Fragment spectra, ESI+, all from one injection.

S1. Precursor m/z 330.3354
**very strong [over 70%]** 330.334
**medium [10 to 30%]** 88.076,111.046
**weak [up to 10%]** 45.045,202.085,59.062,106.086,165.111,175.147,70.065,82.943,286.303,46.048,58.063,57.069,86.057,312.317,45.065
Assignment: Ion formula probably C20H44NO2+. It comes off at 148.2 min.

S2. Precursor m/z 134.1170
**very strong [over 70%]** 86.096 [C5H12N+ loss of CH4O2]
**strong [30 to 70%]** 64.927
**medium [10 to 30%]** 90.091 [C4H12NO+ loss of C2H4O],79.055,45.032,105.952,76.018,69.044
**weak [up to 10%]** 106.063,116.052,107.061
Assignment: Ion formula probably C6H16NO2+. The call may need more than this one scan. (p = 0.84). It comes off at 148.3 min.

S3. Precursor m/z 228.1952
**very strong [over 70%]** 81.070 [C6H9+]
**strong [30 to 70%]** 95.083,109.103,83.082,97.102 [C7H13+],55.054 [C4H7+],105.071 [C8H9+]
**medium [10 to 30%]** 133.098,55.017 [C3H3O+],93.071 [C7H9+],79.052
**weak [up to 10%]** 69.071,97.130,95.119,211.182,81.106
Assignment: Ion formula probably C13H26NO2+. The call may need more than this one scan. (p = 0.70). It comes off at 148.4 min.

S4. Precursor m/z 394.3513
**very strong [over 70%]** 195.122 [C8H19O5+],89.060
**strong [30 to 70%]** 45.034 [C2H5O+],133.084,73.067,45.044,59.049 [C3H7O+]
**medium [10 to 30%]** 109.103,359.116,102.063,193.102,95.086 [C7H11+],277.179,108.052,69.068,154.938
**weak [up to 10%]** 342.139,132.099,88.077,45.057,296.191,334.134,133.112,89.090,87.959,195.189
Assignment: Ion formula probably C21H48NO5+. (p = 0.58). It comes off at 148.4 min.
Possible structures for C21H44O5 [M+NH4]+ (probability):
- 2-[2-[2-(2-tridecoxyethoxy)ethoxy]ethoxy]ethanol, CCCCCCCCCCCCCOCCOCCOCCOCCO, p=0.38
- something else, p=0.62

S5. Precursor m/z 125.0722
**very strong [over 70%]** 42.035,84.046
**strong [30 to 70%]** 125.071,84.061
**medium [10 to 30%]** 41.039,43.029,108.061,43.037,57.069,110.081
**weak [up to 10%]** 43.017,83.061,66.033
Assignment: Small ions: 83.061 C4H7N2+, 42.035 C2H4N+, 41.039 C3H5+. It comes off at 148.5 min.

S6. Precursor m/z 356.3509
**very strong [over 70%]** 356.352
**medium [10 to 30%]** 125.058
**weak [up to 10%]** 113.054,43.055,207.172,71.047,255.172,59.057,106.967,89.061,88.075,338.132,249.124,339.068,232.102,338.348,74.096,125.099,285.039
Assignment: Ion formula probably C22H46NO2+. It comes off at 148.6 min.

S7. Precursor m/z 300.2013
**very strong [over 70%]** 45.034 [C2H5O+]
**strong [30 to 70%]** 89.060 [C4H9O2+ (*CCOCCO)]
**medium [10 to 30%]** 133.085 [C6H13O3+ (*CCOCCOCCO)],195.117,90.062,119.083,210.189
**weak [up to 10%]** 43.055 [C3H7+],283.168,282.262,94.063,73.039,227.127,115.061,83.085,229.087,227.212,192.171
Assignment: Likely Hexaethylene glycol, OCCOCCOCCOCCOCCOCCO (C12H26O7, [M+NH4]+). (p = 0.87). It comes off at 148.6 min.
Possible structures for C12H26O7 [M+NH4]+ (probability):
- Hexaethylene glycol, OCCOCCOCCOCCOCCOCCO, p=0.87
- something else, p=0.13

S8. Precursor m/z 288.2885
**very strong [over 70%]** 288.288 [C17H38NO2+ precursor],106.087 [C4H12NO2+]
**strong [30 to 70%]** 57.070 [C4H9+]
**medium [10 to 30%]** 113.093,43.054 [C3H7+],237.064,99.043,117.054
**weak [up to 10%]** 144.093,71.085 [C5H11+],88.073,270.220,271.021,186.099,73.029 [C3H5O2+],144.934,272.188
Assignment: Composition C17H38NO2+; not identified further. (p = 0.93). It comes off at 148.7 min.
Possible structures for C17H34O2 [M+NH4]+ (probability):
- Methyl hexadecanoate, CCCCCCCCCCCCCCCC(=O)OC, p=0.30
- FA 17:0, CCCCCCCCCCCCCCCCC(=O)O, p=0.18
- something else, p=0.52

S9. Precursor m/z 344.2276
**very strong [over 70%]** 89.060 [C4H9O2+],45.034 [C2H5O+]
**strong [30 to 70%]** 133.086 [C6H13O3+]
**weak [up to 10%]** 59.062,241.236,281.205,81.069 [C6H9+],238.175,235.130,97.064 [C6H9O+],71.049 [C4H7O+],43.020,218.091,177.112,227.207,255.206,88.075
Assignment: [M+NH4]+ of C14H30O8; probably heptaethylene glycol, OCCOCCOCCOCCOCCOCCOCCO or a near isomer. (p = 0.86). It comes off at 148.8 min.
Possible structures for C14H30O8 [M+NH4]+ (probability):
- heptaethylene glycol, OCCOCCOCCOCCOCCOCCOCCO, p=0.44
- something else, p=0.56

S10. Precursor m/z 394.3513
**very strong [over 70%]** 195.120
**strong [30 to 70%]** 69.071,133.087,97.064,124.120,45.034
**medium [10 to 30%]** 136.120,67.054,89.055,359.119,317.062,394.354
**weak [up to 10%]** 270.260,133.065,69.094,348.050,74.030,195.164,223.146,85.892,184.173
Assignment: Ion formula probably C21H48NO5+. The call may need more than this one scan. Much of the strong signal is not assigned to this ion. It comes off at 149.0 min.

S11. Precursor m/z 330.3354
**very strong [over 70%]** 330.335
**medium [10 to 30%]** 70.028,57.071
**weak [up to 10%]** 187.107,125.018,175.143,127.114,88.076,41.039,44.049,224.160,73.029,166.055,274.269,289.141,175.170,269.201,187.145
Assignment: Composition C20H44NO2+; not identified further. A better scan would help confirm this. It comes off at 149.1 min.

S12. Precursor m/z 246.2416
**very strong [over 70%]** 246.242 [C14H32NO2+ precursor]
**strong [30 to 70%]** 124.087,70.064 [C4H8N+]
**medium [10 to 30%]** 42.033 [C2H4N+],106.087 [C4H12NO2+],44.051,57.069 [C4H9+],147.112
**weak [up to 10%]** 214.769,228.228,95.085 [C7H11+],114.059,229.102,159.806
Assignment: C14H32NO2+; most likely C14H31NO2 as [M+H]+. No structure assigned. (p = 0.70). It comes off at 149.2 min.
Possible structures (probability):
- 2-[decyl(2-hydroxyethyl)amino]ethanol, CCCCCCCCCCN(CCO)CCO as [M+H]+, p=0.16
- Myristic acid, CCCCCCCCCCCCCC(=O)O as [M+NH4]+, p=0.10
- something else, p=0.74

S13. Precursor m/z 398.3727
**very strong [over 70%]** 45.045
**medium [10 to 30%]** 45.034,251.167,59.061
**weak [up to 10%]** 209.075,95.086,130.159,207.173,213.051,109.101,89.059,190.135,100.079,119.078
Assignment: Ranked ion formulas (unconfirmed): C23H48N3O2+ (score 0.52, explains 78%). Top candidate: [M+H]+ of C23H47N3O2. Assuming C23H48N3O2+: assigned ions: 207.173 C14H23O+, 130.159 C8H20N+, 95.086 C7H11+, 59.061 C2H7N2+, 45.034 C2H5O+. It comes off at 149.2 min.

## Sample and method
Organism: Homo sapiens
MS platform: 6545 Q-TOF LC/MS
Study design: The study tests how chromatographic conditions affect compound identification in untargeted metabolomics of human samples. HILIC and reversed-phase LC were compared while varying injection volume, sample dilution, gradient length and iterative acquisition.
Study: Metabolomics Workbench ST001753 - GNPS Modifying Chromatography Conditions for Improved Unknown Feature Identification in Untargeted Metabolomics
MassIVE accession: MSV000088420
